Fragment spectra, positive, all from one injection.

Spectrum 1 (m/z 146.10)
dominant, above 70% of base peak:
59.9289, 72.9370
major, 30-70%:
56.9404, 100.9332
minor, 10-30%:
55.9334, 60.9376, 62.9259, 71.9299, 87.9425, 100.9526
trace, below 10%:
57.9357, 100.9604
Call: Likely inorganic or metal-containing ion. Elutes at 636 s.

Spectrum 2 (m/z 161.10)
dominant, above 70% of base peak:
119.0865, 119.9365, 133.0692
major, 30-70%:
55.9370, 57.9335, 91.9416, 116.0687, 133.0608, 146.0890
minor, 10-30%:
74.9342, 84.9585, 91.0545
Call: Likely inorganic or metal-containing ion. A better scan would help confirm this. Elutes at 636 s.

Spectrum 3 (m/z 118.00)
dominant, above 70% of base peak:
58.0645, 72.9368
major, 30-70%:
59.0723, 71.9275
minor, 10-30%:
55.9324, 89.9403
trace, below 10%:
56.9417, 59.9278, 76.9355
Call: Likely inorganic or metal-containing ion. Elutes at 636 s.

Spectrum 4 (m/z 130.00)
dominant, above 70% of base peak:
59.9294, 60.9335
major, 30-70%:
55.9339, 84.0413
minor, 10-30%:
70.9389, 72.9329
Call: Likely inorganic or metal-containing ion. Elutes at 636 s.

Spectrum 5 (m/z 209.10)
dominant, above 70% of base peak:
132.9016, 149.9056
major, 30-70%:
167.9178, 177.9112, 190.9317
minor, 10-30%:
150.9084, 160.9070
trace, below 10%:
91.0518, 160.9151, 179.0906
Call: Likely inorganic or metal-containing ion. Elutes at 637 s.

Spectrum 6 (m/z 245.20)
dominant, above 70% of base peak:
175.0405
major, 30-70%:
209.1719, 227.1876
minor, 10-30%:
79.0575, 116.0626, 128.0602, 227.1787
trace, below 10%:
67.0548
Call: Likely inorganic or metal-containing ion. A better scan would help confirm this. Elutes at 637 s.

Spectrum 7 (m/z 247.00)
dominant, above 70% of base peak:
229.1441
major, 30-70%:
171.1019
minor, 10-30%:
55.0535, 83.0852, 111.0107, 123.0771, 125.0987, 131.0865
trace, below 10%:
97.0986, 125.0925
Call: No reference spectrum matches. No confident formula. Elutes at 637 s.

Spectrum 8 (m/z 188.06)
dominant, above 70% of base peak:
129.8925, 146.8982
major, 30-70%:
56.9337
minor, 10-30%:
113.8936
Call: Likely inorganic or metal-containing ion. A better scan would help confirm this. Elutes at 638 s.

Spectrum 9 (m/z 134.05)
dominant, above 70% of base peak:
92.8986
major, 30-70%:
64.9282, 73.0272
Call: Likely inorganic or metal-containing ion. A better scan would help confirm this. Elutes at 638 s.

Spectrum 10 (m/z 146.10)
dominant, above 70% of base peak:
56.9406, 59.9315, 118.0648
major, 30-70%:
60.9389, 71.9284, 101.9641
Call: Likely inorganic or metal-containing ion. A better scan would help confirm this. Elutes at 638 s.

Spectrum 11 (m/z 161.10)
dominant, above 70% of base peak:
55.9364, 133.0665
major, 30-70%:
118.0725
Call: Likely inorganic or metal-containing ion. A better scan would help confirm this. Elutes at 638 s.

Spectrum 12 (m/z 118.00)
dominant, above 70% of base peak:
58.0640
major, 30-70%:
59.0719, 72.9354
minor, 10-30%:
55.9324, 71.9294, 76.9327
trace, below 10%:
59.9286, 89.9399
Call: Likely inorganic or metal-containing ion. Elutes at 639 s.

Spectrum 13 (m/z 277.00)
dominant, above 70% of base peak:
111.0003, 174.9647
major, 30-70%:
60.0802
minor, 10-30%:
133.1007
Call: Likely inorganic or metal-containing ion. A better scan would help confirm this. Elutes at 639 s.

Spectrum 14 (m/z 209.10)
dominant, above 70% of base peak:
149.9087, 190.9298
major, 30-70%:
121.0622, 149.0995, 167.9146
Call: Likely inorganic or metal-containing ion. A better scan would help confirm this. Elutes at 639 s.

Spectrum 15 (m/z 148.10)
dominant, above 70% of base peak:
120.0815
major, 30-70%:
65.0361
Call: Likely inorganic or metal-containing ion. A better scan would help confirm this. Elutes at 641 s.

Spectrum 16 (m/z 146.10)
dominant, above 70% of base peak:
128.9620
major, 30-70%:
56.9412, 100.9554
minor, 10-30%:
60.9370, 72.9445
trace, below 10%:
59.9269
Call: Likely inorganic or metal-containing ion. Elutes at 641 s.

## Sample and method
Sample origin: Mus musculus
MS platform: ABI Sciex 5600 TripleTOF
Sample: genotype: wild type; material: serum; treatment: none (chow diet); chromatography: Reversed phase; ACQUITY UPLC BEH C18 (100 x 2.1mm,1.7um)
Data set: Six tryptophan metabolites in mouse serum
